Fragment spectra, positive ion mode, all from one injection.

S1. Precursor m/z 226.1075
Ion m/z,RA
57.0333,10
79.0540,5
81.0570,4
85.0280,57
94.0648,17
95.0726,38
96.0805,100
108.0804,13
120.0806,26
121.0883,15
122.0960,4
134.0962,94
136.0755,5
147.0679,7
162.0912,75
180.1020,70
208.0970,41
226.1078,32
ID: [M+H]+ of C11H15NO4; a weak lead is 2-(2,5-dimethylpyrrol-1-yl)pentanedioic acid, Cc1ccc(C)n1C(CCC(=O)O)C(=O)O or something close to it. Class: Carboxylic acids and derivatives. Confidence 0.51. Retention time: 5.3 min.
Possible structures for C11H15NO4 [M+H]+ (probability): 2-(2,5-dimethylpyrrol-1-yl)pentanedioic acid, Cc1ccc(C)n1C(CCC(=O)O)C(=O)O: 0.30; something else: 0.70
Fragment ions: 57.0333: C3H5O+; 79.0540: C6H7+; 85.0280: C4H5O2+; 94.0648: C6H8N+; 96.0805: C6H10N+; 108.0804: C7H10N+; 120.0806: C8H10N+; 121.0883: C8H11N+•; 134.0962: C9H12N+ (C2H4O4 lost); 136.0755: C8H10NO+ (C3H6O3 lost); 162.0912: C10H12NO+ (CH2O2 + H2O lost); 180.1020: C10H14NO2+ (CH2O2 lost); 208.0970: C11H14NO3+ (H2O lost); 226.1078: precursor

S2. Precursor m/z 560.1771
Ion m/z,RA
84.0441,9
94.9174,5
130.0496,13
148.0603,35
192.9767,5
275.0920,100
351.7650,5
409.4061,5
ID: Candidate ion formulas, none certain: C28H34NO7S2+ 0.74. The first would be C28H33NO7S2 as [M+H]+. If C28H34NO7S2+: fragments: 275.0920 C16H19S2+, 192.9767 C9H5OS2+, 148.0603 C5H10NO4+, 130.0496 C5H8NO3+, 84.0441 C4H6NO+. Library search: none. Retention time: 5.7 min.

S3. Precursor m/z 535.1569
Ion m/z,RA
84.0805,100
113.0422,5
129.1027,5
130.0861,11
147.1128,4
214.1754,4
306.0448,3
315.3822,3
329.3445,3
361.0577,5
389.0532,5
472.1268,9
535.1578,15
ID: By mass alone: 130.0861 C6H12NO2+, 84.0805 C5H10N+. Commonly read as 84.0805 (lysine or pipecolate immonium), though other structures fit. No confident formula. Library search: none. Retention time: 5.8 min.

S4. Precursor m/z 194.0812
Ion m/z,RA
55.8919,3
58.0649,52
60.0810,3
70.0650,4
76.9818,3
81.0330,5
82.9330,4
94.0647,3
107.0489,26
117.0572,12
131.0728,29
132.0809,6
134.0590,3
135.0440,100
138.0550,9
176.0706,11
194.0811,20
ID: Ion formula probably C10H12NO3+. This spectrum alone may not be enough to confirm it. Confidence 0.84. Retention time: 6.0 min.
Possible structures for C10H11NO3 [M+H]+ (probability): Phenylacetylglycine, O=C(O)CNC(=O)Cc1ccccc1: 0.16; something else: 0.84
Fragment ions: 58.0649: C3H8N+; 70.0650: C4H8N+; 81.0330: C5H5O+; 107.0489: C7H7O+ (C3H5NO2 lost); 117.0572: C8H7N+•; 131.0728: C9H9N+•; 132.0809: C9H10N+ (CH2O3 lost); 135.0440: C8H7O2+ (C2H5NO lost); 138.0550: C7H8NO2+ (C3H4O lost); 176.0706: C10H10NO2+ (H2O lost); 194.0811: precursor

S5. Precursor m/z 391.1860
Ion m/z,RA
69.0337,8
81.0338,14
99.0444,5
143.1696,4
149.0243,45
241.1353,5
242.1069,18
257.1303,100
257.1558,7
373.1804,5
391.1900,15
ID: Ion formula C20H27N2O6+; adduct and structure open. This scan alone may not settle the call. Retention time: 6.0 min.

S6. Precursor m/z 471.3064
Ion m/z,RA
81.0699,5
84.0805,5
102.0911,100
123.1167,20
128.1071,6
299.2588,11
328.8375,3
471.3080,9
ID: Ion C24H43N2O7+, likely [M+H]+ of C24H42N2O7; structure open. Confidence 0.79. Retention time: 7.1 min.
Fragment ions: 81.0699: C6H9+; 84.0805: C5H10N+; 102.0911: C5H12NO+; 123.1167: C9H15+; 128.1071: C7H14NO+; 471.3080: precursor

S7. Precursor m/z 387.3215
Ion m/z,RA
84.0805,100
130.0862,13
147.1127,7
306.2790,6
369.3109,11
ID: [M+H]+ of C21H42N2O4; probably 3-hydroxyhexadecanoyl ornithine, CCCCCCCCCCCCCC(O)CC(=O)NC(CCCN)C(=O)O or a near isomer. Class: Carboxylic acids and derivatives. Confidence 0.78. Retention time: 7.1 min.
Fragment ions: 84.0805: C5H10N+; 130.0862: C6H12NO2+; 147.1127: C6H15N2O2+; 306.2790: C20H36NO+ (CH7NO3 lost); 369.3109: C21H41N2O3+ (H2O lost)

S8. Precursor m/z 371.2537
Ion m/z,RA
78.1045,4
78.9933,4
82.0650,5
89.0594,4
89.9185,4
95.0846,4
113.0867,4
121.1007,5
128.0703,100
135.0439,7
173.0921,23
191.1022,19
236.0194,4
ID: Ion formula probably C19H35N2O5+. Confidence 0.87. Retention time: 7.3 min.
Fragment ions: 82.0650: C5H8N+; 121.1007: C9H13+; 128.0703: C6H10NO2+; 135.0439: C8H7O2+; 173.0921: C7H13N2O3+; 191.1022: C7H15N2O4+

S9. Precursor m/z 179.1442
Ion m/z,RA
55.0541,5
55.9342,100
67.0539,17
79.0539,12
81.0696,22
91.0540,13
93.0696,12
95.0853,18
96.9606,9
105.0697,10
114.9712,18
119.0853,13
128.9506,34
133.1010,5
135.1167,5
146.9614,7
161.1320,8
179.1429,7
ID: By mass alone: 161.1320 C12H17+, 135.1167 C10H15+, 133.1010 C10H13+, 119.0853 C9H11+, 105.0697 C8H9+, 95.0853 C7H11+, 93.0696 C7H9+, 91.0540 C7H7+, 81.0696 C6H9+, 79.0539 C6H7+, 67.0539 C5H7+, 55.0541 C4H7+. No confident formula. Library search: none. Retention time: 7.4 min.

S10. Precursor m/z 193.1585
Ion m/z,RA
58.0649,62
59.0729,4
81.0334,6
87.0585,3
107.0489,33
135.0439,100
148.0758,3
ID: Ion formula C13H21O+; adduct and structure open. This scan alone may not settle the call. Some main peaks are unassigned, so the spectrum may be mixed. Retention time: 7.4 min.

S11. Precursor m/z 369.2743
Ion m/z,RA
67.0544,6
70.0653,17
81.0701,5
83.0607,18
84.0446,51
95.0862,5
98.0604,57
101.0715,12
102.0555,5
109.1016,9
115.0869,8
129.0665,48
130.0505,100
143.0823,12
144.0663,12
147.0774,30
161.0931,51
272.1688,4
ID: Ion C20H37N2O4+, likely [M+H]+ of C20H36N2O4; structure open. Class: Carboxylic acids and derivatives. Confidence 0.88. Retention time: 7.4 min.
Fragment ions: 67.0544: C5H7+; 70.0653: C4H8N+; 81.0701: C6H9+; 83.0607: C4H7N2+; 84.0446: C4H6NO+; 95.0862: C7H11+; 98.0604: C5H8NO+; 101.0715: C4H9N2O+; 102.0555: C4H8NO2+; 109.1016: C8H13+; 115.0869: C5H11N2O+; 129.0665: C5H9N2O2+; 130.0505: C5H8NO3+; 143.0823: C6H11N2O2+

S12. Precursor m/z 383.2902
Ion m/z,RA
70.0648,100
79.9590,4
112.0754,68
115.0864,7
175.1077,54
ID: Ion C21H39N2O4+, likely [M+H]+ of C21H38N2O4; structure open. Class: Carboxylic acids and derivatives. Confidence 0.87. Retention time: 7.5 min.
Fragment ions: 70.0648: C4H8N+; 112.0754: C6H10NO+; 115.0864: C5H11N2O+; 175.1077: C7H15N2O3+

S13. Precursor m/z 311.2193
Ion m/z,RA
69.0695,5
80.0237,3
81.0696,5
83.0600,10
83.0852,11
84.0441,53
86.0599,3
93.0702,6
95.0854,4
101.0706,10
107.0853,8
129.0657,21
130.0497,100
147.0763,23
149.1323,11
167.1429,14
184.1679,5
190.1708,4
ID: By mass alone: 107.0853 C8H11+, 101.0706 C4H9N2O+, 93.0702 C7H9+, 84.0441 C4H6NO+, 83.0852 C6H11+, 83.0600 C4H7N2+, 69.0695 C5H9+. Commonly read as 84.0441 (glutamate or glutamine fragment), though other structures fit. No confident formula. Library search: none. Retention time: 7.7 min.

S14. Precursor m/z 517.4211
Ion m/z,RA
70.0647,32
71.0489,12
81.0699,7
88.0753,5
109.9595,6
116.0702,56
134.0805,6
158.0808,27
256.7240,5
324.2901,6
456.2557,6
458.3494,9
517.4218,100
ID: Candidate ion formulas, none certain: C28H57N2O6+ 0.80. If C28H57N2O6+: assigned ions: 324.2901 C20H38NO2+, 158.0808 C7H12NO3+, 134.0805 C5H12NO3+, 116.0702 C5H10NO2+, 88.0753 C4H10NO+, 81.0699 C6H9+, 71.0489 C4H7O+, 70.0647 C4H8N+. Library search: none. Retention time: 7.8 min.

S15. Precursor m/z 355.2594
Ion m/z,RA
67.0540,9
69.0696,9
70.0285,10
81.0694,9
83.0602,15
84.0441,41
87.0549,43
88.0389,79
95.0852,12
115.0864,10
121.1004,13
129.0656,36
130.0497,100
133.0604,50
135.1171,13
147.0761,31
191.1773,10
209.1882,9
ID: A weak lead: FA 15:1 amide of asparagine, C19H34N2O4, [M+H]+. Confidence 0.66. Retention time: 7.9 min.
Fragment ions: 67.0540: C5H7+; 69.0696: C5H9+; 70.0285: C3H4NO+; 81.0694: C6H9+; 83.0602: C4H7N2+; 84.0441: C4H6NO+; 87.0549: C3H7N2O+; 88.0389: C3H6NO2+; 95.0852: C7H11+; 115.0864: C5H11N2O+; 121.1004: C9H13+; 129.0656: C5H9N2O2+; 130.0497: C5H8NO3+; 133.0604: C4H9N2O3+; 135.1171: C10H15+; 147.0761: C5H11N2O3+

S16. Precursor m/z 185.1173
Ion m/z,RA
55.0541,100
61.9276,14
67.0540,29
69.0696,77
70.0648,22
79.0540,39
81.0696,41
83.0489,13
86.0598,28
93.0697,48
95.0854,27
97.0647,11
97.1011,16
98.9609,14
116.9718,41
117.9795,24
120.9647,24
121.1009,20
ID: Precursor loses CH2O2 + H2O to 121.1009. By mass alone: 121.1009 C9H13+, 97.1011 C7H13+, 97.0647 C6H9O+, 95.0854 C7H11+, 93.0697 C7H9+, 83.0489 C5H7O+, 81.0696 C6H9+, 79.0540 C6H7+, 69.0696 C5H9+, 67.0540 C5H7+, 55.0541 C4H7+. No confident formula. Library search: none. Retention time: 8.0 min.

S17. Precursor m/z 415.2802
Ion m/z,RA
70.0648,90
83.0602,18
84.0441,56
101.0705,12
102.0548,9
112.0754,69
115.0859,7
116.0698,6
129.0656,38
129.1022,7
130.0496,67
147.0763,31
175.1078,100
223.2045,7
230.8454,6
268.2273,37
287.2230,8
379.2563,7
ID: [M+H]+ of C21H38N2O6; a weak lead is NC(=O)CCC(NC(=O)CCCCCCCCCCCCCCC(=O)O)C(=O)O or something close to it. Class: Carboxylic acids and derivatives. Confidence 0.52. Retention time: 8.1 min.
Possible structures for C21H38N2O6 [M+H]+ (probability): NC(=O)CCC(NC(=O)CCCCCCCCCCCCCCC(=O)O)C(=O)O: 0.40; something else: 0.60
Fragment ions: 70.0648: C4H8N+; 83.0602: C4H7N2+; 84.0441: C4H6NO+; 101.0705: C4H9N2O+; 102.0548: C4H8NO2+; 112.0754: C6H10NO+; 115.0859: C5H11N2O+; 116.0698: C5H10NO2+; 129.0656: C5H9N2O2+; 129.1022: C6H13N2O+; 130.0496: C5H8NO3+; 147.0763: C5H11N2O3+; 175.1078: C7H15N2O3+; 223.2045: C15H27O+; 268.2273: C16H30NO2+

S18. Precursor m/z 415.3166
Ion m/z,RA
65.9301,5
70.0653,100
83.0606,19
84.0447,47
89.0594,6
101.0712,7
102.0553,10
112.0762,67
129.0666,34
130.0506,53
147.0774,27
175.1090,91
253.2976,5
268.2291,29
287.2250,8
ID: Ion formula probably C22H43N2O5+. Confidence 0.51. Retention time: 8.1 min.
Fragment ions: 70.0653: C4H8N+; 83.0606: C4H7N2+; 84.0447: C4H6NO+; 101.0712: C4H9N2O+; 102.0553: C4H8NO2+; 112.0762: C6H10NO+; 129.0666: C5H9N2O2+; 130.0506: C5H8NO3+

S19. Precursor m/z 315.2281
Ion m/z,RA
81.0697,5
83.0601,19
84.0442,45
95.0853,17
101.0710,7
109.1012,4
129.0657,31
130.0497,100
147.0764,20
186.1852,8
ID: [M+H]+ of C16H30N2O4; probably 5-amino-5-oxo-2-(undecanoylamino)pentanoic acid, CCCCCCCCCCC(=O)NC(CCC(N)=O)C(=O)O or a near isomer. Class: Carboxylic acids and derivatives. Confidence 0.71. Retention time: 8.3 min.
Possible structures for C16H30N2O4 [M+H]+ (probability): 5-amino-5-oxo-2-(undecanoylamino)pentanoic acid, CCCCCCCCCCC(=O)NC(CCC(N)=O)C(=O)O: 0.71; something else: 0.29
Fragment ions: 81.0697: C6H9+; 83.0601: C4H7N2+; 84.0442: C4H6NO+; 95.0853: C7H11+; 101.0710: C4H9N2O+; 129.0657: C5H9N2O2+; 130.0497: C5H8NO3+; 147.0764: C5H11N2O3+; 186.1852: C11H24NO+

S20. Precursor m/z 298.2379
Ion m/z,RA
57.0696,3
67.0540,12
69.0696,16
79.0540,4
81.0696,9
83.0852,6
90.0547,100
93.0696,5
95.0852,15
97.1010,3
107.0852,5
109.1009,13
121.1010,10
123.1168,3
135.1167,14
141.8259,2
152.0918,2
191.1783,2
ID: A weak lead: FA 14:1 amide of alanine, C17H31NO3, [M+H]+. Confidence 0.77. Retention time: 8.3 min.
Fragment ions: 67.0540: C5H7+; 69.0696: C5H9+; 81.0696: C6H9+; 83.0852: C6H11+; 90.0547: C3H8NO2+; 93.0696: C7H9+; 95.0852: C7H11+; 107.0852: C8H11+; 109.1009: C8H13+; 121.1010: C9H13+; 135.1167: C10H15+

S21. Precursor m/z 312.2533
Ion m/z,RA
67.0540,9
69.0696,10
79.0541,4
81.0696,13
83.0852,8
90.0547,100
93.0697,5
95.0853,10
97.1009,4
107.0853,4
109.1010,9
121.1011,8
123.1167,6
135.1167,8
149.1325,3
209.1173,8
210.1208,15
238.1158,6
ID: Probably FA 15:1 amide of alanine, C18H33NO3, as [M+H]+. Confidence 0.70. Retention time: 8.8 min.
Fragment ions: 67.0540: C5H7+; 69.0696: C5H9+; 81.0696: C6H9+; 83.0852: C6H11+; 90.0547: C3H8NO2+; 93.0697: C7H9+; 95.0853: C7H11+; 97.1009: C7H13+; 109.1010: C8H13+; 121.1011: C9H13+; 123.1167: C9H15+; 135.1167: C10H15+

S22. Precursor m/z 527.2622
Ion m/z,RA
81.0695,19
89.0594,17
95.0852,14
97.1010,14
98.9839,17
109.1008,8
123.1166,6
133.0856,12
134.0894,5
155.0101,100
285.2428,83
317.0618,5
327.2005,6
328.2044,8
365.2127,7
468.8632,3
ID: A weak lead: LPI 14:0, C23H45O12P, [M+H-H2O]+. Confidence 0.66. Retention time: 8.9 min.
Fragment ions: 81.0695: C6H9+; 89.0594: C4H9O2+; 95.0852: C7H11+; 97.1010: C7H13+; 98.9839: H4O4P+; 109.1008: C8H13+; 123.1166: C9H15+; 133.0856: C6H13O3+; 155.0101: C3H8O5P+; 285.2428: C17H33O3+; 317.0618: C9H18O10P+; 327.2005: C14H31O8+

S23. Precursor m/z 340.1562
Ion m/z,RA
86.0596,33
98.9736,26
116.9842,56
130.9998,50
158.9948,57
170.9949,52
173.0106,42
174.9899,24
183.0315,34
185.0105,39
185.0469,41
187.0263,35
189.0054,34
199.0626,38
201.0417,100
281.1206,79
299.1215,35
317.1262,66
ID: By mass alone: 86.0596 C4H8NO+. No confident formula. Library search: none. Retention time: 9.1 min.

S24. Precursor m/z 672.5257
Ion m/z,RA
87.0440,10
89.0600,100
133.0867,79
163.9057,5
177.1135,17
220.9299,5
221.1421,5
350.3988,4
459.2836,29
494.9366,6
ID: By mass alone: 89.0600 C4H9O2+, 87.0440 C4H7O2+. Commonly read as 89.0600 (polyethylene glycol unit), though other structures fit. No confident formula. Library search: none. Retention time: 9.3 min.

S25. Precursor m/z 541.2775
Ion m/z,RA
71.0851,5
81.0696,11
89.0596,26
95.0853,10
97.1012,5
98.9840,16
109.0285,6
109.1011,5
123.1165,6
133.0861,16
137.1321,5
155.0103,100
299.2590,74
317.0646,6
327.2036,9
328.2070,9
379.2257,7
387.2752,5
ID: A weak lead: LPI 15:0, C24H47O12P, [M+H-H2O]+. Confidence 0.65. Retention time: 9.4 min.
Fragment ions: 71.0851: C5H11+; 81.0696: C6H9+; 89.0596: C4H9O2+; 95.0853: C7H11+; 97.1012: C7H13+; 98.9840: H4O4P+; 109.0285: C6H5O2+; 109.1011: C8H13+; 123.1165: C9H15+; 133.0861: C6H13O3+; 137.1321: C10H17+; 155.0103: C3H8O5P+

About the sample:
Organism or sample type: Amycolatopsis japonicum
MS platform: Orbitrap ID-X
Preparation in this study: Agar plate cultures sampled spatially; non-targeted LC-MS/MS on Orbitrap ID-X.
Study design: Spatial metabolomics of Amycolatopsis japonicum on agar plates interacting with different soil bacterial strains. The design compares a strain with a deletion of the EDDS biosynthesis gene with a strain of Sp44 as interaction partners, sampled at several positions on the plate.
Setting: agar plate
Genotype: EDDS gene deletion mutant
Title: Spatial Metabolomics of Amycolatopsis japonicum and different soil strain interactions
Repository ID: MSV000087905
